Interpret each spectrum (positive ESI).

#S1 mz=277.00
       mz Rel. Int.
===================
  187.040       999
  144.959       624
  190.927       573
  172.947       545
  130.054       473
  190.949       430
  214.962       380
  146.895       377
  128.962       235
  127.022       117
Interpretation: Reads as inorganic or metal-containing ion. This scan alone may not settle the call. The spectrum may be mixed. tR 2.2 min.

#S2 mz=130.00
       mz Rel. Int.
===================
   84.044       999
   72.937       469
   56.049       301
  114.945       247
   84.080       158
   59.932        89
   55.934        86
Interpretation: Reads as inorganic or metal-containing ion. This scan alone may not settle the call. tR 2.2 min.

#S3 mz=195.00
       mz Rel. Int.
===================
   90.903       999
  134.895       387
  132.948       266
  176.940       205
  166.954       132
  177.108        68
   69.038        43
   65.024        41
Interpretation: Reads as inorganic or metal-containing ion. The spectrum may be mixed. tR 2.2 min.

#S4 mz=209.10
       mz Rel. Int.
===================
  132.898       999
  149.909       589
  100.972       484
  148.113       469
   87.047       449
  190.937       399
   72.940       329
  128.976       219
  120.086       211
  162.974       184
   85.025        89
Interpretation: Reads as inorganic or metal-containing ion. This scan alone may not settle the call. tR 2.2 min.

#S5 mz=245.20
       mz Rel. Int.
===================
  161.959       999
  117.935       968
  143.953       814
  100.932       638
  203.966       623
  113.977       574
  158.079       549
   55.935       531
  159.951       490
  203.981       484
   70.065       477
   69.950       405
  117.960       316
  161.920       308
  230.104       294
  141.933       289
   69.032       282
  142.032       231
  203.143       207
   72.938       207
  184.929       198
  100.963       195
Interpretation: Reads as inorganic or metal-containing ion. tR 2.2 min.

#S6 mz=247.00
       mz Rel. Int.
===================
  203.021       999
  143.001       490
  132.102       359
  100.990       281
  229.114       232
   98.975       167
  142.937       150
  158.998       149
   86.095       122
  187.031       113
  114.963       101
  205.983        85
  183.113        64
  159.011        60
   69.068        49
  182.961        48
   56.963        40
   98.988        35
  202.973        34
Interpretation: Reads as inorganic or metal-containing ion. This scan alone may not settle the call. tR 2.2 min.

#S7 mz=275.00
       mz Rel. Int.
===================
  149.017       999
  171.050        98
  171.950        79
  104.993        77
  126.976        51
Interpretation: Reads as inorganic or metal-containing ion. This scan alone may not settle the call. tR 2.2 min.

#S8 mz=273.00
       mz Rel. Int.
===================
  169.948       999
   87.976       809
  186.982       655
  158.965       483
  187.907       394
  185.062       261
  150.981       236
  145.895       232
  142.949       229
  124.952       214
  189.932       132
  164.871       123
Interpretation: Reads as inorganic or metal-containing ion. This scan alone may not settle the call. tR 2.2 min.

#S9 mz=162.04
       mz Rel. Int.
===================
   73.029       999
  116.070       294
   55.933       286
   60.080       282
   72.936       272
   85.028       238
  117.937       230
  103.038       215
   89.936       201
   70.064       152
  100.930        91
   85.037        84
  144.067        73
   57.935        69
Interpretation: Small ions: 85.028 C4H5O2+, 73.029 C3H5O2+. Formula: undetermined. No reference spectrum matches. tR 2.2 min.

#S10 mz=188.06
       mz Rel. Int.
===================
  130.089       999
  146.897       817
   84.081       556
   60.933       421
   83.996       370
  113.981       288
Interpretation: Reads as inorganic or metal-containing ion. This scan alone may not settle the call. tR 2.2 min.

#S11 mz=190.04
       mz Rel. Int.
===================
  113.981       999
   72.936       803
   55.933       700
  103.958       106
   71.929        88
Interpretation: Reads as inorganic or metal-containing ion. This scan alone may not settle the call. tR 2.2 min.

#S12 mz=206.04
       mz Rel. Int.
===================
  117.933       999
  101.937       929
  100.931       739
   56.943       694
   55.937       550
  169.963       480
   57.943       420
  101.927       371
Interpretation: Reads as inorganic or metal-containing ion. This scan alone may not settle the call. tR 2.2 min.

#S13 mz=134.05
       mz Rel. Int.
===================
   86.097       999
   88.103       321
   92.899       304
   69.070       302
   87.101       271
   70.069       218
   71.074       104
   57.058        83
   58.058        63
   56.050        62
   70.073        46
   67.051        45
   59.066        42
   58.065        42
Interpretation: Reads as inorganic or metal-containing ion. This scan alone may not settle the call. The spectrum may be mixed. tR 2.2 min.

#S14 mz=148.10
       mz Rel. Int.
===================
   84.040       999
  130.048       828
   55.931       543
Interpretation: Reads as inorganic or metal-containing ion. This scan alone may not settle the call. tR 2.2 min.

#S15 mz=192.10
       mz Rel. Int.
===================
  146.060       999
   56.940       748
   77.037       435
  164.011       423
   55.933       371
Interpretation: Reads as inorganic or metal-containing ion. This scan alone may not settle the call. tR 2.2 min.

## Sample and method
Organism or sample type: Mus musculus
MS platform: ABI Sciex 5600 TripleTOF
Genotype: Ahr knockout (Ahr-/-)
Treatment: none (chow diet)
Material: serum
Sample: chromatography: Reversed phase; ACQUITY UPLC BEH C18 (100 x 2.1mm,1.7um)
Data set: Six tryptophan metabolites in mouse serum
